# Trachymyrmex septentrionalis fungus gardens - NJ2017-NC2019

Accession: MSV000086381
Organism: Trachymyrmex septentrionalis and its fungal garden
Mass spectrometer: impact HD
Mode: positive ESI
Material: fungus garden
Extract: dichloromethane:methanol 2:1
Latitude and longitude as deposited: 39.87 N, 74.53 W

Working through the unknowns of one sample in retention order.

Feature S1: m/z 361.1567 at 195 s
177.0343 (4), 177.0712 (5, C11H10FO+ (loss of C8H12N2O3)), 185.0764 (7, C13H10F+ (loss of C6H12N2O4)), 195.0619 (8), 203.0534 (8), 209.0790 (17), 209.1160 (6), 211.0940 (5), 217.0701 (31), 218.0753 (4), 223.0951 (9), 223.1319 (6, C13H19O3+ (loss of C6H3FN2O)), 224.1038 (25, C12H16O4+•), 225.1080 (6), 229.0706 (7), 230.0769 (5), 233.1173 (6, C14H17O3+ (loss of C5H5FN2O)), 251.1294 (49), 252.1332 (12), 255.0877 (7), 255.1254 (4), 268.0968 (8, C16H14NO3+ (loss of C3H8FNO)), 279.1259 (7), 282.1125 (4), 284.2101 (5), 297.1371 (100, C15H20FNO4+•), 298.1402 (17), 343.1447 (10, C19H20FN2O3+ (loss of H2O))
Call: Ion C19H22FN2O4+, likely [M+H]+ of C19H21FN2O4; structure open. This scan alone may not settle the call. Confidence 0.80.
Possible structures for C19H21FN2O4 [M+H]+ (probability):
- nadifloxacin, CC1CCc2c(N3CCC(O)CC3)c(F)cc3c(=O)c(C(=O)O)cn1c23, p=0.25
- CC1C(=O)Cc2c(N3CCC(O)CC3)c(F)cc3c2N1C=CC3C(=O)O, p=0.05
- none of these, p=0.70

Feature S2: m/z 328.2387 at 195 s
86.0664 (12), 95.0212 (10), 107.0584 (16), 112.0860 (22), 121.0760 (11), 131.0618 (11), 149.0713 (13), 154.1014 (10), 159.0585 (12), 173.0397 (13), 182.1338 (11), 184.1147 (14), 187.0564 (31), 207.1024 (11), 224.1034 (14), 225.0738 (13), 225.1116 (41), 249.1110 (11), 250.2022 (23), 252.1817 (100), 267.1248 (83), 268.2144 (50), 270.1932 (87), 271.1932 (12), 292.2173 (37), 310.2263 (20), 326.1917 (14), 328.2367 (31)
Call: Mass differences fit 2 H2O to 292.2173. Low-mass fragments fit 121.0760 C7H9N2+.

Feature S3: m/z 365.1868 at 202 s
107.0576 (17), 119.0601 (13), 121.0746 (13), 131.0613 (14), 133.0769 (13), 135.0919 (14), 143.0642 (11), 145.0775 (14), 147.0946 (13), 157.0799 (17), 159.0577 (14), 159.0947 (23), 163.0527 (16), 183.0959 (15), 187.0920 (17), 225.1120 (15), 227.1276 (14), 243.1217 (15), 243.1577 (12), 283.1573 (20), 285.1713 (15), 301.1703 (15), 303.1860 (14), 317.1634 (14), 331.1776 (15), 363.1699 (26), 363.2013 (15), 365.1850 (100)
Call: Tentative composition C22H25N2O3+.

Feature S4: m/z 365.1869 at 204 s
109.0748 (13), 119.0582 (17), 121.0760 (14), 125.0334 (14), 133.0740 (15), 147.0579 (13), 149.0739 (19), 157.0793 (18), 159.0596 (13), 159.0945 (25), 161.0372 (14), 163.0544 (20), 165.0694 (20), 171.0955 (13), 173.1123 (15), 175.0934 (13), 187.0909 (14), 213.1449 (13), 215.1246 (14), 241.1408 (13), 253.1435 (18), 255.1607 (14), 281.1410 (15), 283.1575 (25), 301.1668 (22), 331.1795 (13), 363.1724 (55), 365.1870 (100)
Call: Tentative composition C22H25N2O3+. This scan alone may not settle the call.

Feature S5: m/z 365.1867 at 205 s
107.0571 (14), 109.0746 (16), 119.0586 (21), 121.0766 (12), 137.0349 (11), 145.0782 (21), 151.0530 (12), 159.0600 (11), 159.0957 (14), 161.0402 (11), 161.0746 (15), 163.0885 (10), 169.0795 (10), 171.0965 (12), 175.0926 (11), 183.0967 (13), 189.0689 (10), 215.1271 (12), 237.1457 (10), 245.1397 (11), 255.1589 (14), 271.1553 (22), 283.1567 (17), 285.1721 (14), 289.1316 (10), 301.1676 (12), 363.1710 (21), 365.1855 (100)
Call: Tentative composition C22H25N2O3+.

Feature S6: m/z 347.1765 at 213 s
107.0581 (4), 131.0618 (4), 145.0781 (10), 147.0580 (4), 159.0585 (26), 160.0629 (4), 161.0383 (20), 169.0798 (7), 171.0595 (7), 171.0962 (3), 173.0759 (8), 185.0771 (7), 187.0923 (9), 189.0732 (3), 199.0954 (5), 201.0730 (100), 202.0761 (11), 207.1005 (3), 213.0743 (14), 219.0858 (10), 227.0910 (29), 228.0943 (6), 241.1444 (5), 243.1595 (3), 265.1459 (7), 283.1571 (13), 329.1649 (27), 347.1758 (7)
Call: Tentative composition C22H23N2O2+. Another ion of the same compound would help confirm this. Much of the strong signal is not assigned to this ion.

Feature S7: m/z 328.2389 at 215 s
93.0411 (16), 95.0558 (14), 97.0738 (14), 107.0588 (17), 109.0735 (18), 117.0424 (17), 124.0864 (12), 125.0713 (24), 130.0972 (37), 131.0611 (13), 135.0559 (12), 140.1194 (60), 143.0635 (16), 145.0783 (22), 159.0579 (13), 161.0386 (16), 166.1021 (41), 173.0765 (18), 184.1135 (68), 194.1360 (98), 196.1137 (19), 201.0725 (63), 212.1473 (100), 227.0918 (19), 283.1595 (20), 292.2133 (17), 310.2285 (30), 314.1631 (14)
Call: Mass differences fit H2O to 310.2285. Low-mass fragments fit 130.0972 C5H12N3O+, 125.0713 C6H9N2O+.

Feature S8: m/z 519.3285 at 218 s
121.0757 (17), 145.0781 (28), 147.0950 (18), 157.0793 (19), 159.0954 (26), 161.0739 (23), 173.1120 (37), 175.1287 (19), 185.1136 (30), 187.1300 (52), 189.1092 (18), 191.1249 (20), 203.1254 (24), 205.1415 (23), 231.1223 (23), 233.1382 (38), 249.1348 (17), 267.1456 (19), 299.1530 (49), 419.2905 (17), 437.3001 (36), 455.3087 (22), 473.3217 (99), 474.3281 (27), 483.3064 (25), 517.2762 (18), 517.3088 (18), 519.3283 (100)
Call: Mass differences fit 2 H2O to 483.3064, CH2O2 to 473.3217. Low-mass fragments fit 121.0757 C7H9N2+.

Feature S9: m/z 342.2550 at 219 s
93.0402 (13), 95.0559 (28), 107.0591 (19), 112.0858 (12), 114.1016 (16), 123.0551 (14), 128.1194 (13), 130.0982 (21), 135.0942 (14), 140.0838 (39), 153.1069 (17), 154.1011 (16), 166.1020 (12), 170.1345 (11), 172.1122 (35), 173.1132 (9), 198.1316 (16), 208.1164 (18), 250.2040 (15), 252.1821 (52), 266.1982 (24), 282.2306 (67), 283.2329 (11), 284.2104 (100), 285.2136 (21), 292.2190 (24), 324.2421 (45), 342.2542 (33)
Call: Low-mass fragments fit 172.1122 C12H14N+, 123.0551 C6H7N2O+.

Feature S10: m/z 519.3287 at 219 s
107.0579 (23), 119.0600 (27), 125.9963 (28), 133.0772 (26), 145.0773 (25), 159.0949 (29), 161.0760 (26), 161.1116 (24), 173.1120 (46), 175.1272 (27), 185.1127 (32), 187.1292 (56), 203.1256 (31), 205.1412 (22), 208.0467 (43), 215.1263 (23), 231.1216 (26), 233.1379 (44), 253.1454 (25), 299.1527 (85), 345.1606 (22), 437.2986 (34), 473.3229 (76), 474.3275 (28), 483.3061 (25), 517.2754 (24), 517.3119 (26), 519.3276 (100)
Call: Mass differences fit 2 H2O to 483.3061, CH2O2 to 473.3229. Low-mass fragments fit 119.0600 C7H7N2+.

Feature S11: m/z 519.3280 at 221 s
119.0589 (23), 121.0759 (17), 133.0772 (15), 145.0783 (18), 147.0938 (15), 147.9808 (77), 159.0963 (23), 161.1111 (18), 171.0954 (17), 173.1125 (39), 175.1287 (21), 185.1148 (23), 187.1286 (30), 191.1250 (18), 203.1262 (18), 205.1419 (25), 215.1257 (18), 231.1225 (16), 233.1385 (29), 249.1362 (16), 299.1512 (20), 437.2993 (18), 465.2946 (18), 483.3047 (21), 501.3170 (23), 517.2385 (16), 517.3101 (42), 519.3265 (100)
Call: Mass differences fit H2O to 501.3170, 2 H2O to 483.3047, 3 H2O to 465.2946. Low-mass fragments fit 121.0759 C7H9N2+.

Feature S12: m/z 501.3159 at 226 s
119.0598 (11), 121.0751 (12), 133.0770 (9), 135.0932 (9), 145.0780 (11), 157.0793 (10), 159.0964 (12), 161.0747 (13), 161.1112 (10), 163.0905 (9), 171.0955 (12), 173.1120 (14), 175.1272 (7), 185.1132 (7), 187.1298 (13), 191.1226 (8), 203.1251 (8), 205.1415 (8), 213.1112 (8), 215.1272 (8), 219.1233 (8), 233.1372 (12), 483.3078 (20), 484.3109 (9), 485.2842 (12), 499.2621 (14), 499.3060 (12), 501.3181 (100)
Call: No annotation.

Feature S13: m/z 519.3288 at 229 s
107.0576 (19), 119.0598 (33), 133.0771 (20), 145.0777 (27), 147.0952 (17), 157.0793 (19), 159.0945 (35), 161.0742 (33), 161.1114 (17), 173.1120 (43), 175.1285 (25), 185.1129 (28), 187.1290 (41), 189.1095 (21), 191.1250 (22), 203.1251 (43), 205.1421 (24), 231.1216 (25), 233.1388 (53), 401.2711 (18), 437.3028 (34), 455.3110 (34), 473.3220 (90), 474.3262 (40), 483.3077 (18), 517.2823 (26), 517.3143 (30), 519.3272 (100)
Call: Mass differences fit 2 H2O to 483.3077, CH2O2 to 473.3220, CH2O2 + H2O to 455.3110.

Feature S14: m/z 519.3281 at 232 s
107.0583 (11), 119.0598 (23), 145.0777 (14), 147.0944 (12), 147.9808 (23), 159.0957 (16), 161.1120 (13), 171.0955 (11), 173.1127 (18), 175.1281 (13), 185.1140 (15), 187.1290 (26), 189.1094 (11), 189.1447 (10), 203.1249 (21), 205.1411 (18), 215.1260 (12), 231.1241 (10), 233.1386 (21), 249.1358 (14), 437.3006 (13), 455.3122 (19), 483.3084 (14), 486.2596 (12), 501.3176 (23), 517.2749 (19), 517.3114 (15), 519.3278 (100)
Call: Mass differences fit H2O to 501.3176, CH2O2 + H2O to 455.3122.

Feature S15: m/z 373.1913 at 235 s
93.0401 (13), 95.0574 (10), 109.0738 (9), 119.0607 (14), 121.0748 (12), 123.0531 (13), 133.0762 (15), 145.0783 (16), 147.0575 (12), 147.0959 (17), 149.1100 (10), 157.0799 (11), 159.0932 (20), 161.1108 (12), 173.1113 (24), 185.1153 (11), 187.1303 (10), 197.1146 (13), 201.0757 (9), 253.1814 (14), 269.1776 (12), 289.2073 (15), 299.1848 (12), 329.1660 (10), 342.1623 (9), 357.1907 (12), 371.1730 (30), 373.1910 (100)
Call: Low-mass fragments fit 119.0607 C7H7N2+.
